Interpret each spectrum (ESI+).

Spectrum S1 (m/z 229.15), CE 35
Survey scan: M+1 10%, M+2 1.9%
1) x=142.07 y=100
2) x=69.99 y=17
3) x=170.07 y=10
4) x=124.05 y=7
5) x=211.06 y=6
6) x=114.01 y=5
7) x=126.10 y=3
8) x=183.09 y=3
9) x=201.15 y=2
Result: Ion formula probably C11H21N2O3+. This spectrum alone may not be enough to confirm it. RT = 12.7 min

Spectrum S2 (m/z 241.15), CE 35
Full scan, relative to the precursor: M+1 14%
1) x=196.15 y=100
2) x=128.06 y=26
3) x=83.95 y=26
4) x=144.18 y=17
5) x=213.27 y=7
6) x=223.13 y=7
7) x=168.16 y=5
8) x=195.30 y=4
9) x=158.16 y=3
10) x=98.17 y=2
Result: Ion formula probably C12H21N2O3+. This spectrum alone may not be enough to confirm it. RT = 12.8 min

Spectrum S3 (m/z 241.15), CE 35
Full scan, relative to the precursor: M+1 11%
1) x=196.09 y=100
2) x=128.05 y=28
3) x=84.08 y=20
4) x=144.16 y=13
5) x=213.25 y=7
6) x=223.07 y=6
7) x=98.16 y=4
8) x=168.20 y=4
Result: Ion formula probably C12H21N2O3+. This spectrum alone may not be enough to confirm it. RT = 12.8 min

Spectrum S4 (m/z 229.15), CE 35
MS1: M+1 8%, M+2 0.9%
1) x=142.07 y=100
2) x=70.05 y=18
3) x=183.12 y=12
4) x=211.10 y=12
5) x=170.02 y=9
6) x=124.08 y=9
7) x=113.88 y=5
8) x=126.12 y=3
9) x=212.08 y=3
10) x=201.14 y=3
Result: Ion formula probably C11H21N2O3+. This spectrum alone may not be enough to confirm it. RT = 12.7 min

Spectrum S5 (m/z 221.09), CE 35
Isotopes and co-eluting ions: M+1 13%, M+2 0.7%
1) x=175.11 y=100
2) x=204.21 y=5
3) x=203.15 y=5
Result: Ion formula probably C11H13N2O3+. This spectrum alone may not be enough to confirm it. RT = 12.8 min

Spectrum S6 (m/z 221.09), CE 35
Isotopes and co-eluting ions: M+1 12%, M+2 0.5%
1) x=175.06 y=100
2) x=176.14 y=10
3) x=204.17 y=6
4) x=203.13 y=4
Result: Ion formula probably C11H13N2O3+. This spectrum alone may not be enough to confirm it. RT = 12.6 min.
Possible structures for C11H12N2O3 [M+H]+ (probability): Oxindolylalanine, NC(CC1C(=O)Nc2ccccc21)C(=O)O, p=0.40 | not listed, p=0.60

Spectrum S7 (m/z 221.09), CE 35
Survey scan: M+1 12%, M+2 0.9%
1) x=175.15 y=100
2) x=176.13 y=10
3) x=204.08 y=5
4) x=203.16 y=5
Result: Ion formula probably C11H13N2O3+. This spectrum alone may not be enough to confirm it. RT = 12.7 min

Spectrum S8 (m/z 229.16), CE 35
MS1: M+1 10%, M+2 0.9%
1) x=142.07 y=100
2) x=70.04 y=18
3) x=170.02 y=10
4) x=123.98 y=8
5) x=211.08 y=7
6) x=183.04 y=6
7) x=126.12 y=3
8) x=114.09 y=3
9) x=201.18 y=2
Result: Ion formula probably C11H21N2O3+. This spectrum alone may not be enough to confirm it. RT = 12.7 min.
Possible structures for C11H20N2O3 [M+H]+ (probability): Tmap, CC(C(=O)N1CCCC1C(=O)[O-])[N+](C)(C)C, p=0.38 | not listed, p=0.62

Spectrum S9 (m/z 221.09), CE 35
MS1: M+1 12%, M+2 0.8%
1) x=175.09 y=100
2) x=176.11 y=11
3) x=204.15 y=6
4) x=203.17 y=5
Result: Ion formula probably C11H13N2O3+. This spectrum alone may not be enough to confirm it. RT = 12.7 min

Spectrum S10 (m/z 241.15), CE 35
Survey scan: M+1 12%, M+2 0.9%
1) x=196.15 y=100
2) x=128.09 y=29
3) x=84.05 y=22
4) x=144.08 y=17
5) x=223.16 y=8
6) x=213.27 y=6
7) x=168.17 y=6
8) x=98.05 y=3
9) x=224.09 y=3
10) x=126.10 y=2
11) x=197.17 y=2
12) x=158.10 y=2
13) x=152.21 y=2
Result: Ion formula probably C12H21N2O3+. This spectrum alone may not be enough to confirm it. RT = 12.9 min

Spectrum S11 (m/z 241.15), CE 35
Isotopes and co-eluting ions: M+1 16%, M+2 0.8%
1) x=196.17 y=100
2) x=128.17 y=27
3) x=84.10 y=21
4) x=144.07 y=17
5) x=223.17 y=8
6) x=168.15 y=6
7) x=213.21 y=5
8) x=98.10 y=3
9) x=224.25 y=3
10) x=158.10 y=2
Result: Ion formula probably C12H21N2O3+. This spectrum alone may not be enough to confirm it. RT = 12.9 min

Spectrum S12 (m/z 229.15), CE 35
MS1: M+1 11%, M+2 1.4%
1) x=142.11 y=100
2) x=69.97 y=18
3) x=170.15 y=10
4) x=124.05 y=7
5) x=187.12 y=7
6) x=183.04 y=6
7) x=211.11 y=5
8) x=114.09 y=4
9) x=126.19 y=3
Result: Ion formula probably C11H21N2O3+. This spectrum alone may not be enough to confirm it. RT = 12.5 min

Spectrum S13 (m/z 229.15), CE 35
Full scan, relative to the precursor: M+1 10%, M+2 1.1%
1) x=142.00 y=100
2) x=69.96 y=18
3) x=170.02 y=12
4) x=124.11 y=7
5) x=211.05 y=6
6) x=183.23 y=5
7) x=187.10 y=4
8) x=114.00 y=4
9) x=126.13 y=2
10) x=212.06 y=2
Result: Ion formula probably C11H21N2O3+. This spectrum alone may not be enough to confirm it. RT = 12.6 min

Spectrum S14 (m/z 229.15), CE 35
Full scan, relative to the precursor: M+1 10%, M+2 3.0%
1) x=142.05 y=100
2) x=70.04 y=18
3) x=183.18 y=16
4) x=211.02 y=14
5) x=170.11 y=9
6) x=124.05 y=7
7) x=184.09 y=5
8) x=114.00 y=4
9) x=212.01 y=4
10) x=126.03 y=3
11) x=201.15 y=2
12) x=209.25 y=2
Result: Ion formula probably C11H21N2O3+. This spectrum alone may not be enough to confirm it. RT = 12.8 min.
Possible structures for C11H20N2O3 [M+H]+ (probability): Tmap, CC(C(=O)N1CCCC1C(=O)[O-])[N+](C)(C)C, p=0.44 | not listed, p=0.56

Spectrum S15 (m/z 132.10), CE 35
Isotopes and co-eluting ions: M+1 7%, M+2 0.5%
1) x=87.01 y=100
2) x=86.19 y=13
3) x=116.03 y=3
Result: Ion formula probably C6H14NO2+. This spectrum alone may not be enough to confirm it. RT = 12.8 min

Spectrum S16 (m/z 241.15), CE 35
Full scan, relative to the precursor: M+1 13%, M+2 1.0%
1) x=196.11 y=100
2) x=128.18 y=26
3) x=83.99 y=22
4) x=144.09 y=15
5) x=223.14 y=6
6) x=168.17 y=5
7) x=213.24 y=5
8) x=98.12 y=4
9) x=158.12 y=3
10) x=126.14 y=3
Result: Ion formula probably C12H21N2O3+. This spectrum alone may not be enough to confirm it. RT = 12.9 min

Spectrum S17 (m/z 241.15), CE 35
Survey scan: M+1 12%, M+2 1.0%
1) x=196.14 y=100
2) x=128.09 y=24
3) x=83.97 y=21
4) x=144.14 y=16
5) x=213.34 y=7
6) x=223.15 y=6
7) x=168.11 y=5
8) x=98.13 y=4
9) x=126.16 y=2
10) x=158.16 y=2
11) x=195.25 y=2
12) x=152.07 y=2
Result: Ion formula probably C12H21N2O3+. This spectrum alone may not be enough to confirm it. RT = 12.8 min

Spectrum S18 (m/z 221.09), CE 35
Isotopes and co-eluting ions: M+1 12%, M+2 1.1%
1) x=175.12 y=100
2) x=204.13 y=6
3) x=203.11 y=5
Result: Ion formula probably C11H13N2O3+. This spectrum alone may not be enough to confirm it. RT = 12.6 min

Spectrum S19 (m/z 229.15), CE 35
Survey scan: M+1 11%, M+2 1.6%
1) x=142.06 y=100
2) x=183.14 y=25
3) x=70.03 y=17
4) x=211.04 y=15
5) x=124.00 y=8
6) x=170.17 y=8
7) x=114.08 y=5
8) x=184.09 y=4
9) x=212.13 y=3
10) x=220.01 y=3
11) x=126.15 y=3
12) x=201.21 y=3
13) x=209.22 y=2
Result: Ion formula probably C11H21N2O3+. This spectrum alone may not be enough to confirm it. RT = 12.8 min

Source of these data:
Listed for the study as a whole: Medicago truncatula, blank sample
Instrument: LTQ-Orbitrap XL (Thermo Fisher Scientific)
This injection: treatment: Unlabeled; organism: Medicago truncatula; tissue: shoot; cultivar: Jemalong A17
Study: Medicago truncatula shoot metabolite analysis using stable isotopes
